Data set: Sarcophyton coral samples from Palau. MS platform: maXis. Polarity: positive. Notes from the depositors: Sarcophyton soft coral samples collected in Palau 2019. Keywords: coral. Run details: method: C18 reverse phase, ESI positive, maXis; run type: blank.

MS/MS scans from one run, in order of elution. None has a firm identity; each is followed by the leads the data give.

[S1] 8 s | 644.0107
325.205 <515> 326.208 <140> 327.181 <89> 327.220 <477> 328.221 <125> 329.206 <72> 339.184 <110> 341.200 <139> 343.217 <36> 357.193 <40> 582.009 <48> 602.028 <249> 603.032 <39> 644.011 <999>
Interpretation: Reads as inorganic or metal-containing ion. This scan alone may not settle the call.

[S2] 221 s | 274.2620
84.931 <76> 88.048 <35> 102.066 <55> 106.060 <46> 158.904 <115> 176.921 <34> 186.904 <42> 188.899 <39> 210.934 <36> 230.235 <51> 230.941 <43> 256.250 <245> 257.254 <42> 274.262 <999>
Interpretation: Losses from the precursor: H2O to 256.250. No confident formula. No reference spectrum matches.

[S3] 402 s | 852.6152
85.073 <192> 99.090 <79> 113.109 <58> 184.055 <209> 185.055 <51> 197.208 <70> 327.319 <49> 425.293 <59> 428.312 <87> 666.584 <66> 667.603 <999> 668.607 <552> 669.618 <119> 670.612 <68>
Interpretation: Tentative composition C48H87NO9P+.
Assigned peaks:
666.584 C44H76NO3+ (loss of C4H11O6P)
667.603 C45H79O3+ (loss of C3H8NO6P)
669.618 C45H81O3+ (loss of C3H6NO6P)

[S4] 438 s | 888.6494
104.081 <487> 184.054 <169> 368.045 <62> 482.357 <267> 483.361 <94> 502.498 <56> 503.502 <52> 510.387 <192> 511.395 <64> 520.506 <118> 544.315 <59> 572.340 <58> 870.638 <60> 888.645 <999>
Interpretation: Losses from the precursor: H2O to 870.638. Small ions: 104.081 C3H10N3O+. No confident formula. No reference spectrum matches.

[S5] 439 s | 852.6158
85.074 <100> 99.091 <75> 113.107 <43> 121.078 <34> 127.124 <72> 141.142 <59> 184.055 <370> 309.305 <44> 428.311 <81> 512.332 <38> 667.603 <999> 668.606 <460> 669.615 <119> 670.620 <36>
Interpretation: Tentative composition C48H87NO9P+.

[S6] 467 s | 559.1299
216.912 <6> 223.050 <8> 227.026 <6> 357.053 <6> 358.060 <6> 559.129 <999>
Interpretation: Tentative composition C26H25ClN6NaO3S+.
Structure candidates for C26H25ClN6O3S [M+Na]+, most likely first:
N#CCCN(C1CCCC1)S(=O)(=O)c1ccc(Nc2ncc3c(n2)-c2ccc(Cl)cc2NC(=O)C3)cc1 (0.11)
[C-]#[N+]CCN(C1CCCC1)S(=O)(=O)c1ccc(Nc2ncc3c(n2)-c2ccc(Cl)cc2NC(=O)C3)cc1 (0.04)
none of these (0.85)

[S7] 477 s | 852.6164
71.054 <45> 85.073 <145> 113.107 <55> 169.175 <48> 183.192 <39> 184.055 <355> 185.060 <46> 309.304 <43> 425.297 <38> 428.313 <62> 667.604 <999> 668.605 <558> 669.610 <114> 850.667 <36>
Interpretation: Tentative composition C48H87NO9P+.

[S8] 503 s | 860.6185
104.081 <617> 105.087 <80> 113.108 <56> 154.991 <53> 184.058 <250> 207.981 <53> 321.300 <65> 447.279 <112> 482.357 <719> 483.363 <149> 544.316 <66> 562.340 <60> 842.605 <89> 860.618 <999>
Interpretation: Losses from the precursor: H2O to 842.605. Small ions: 113.108 C6H13N2+. No confident formula. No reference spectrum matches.
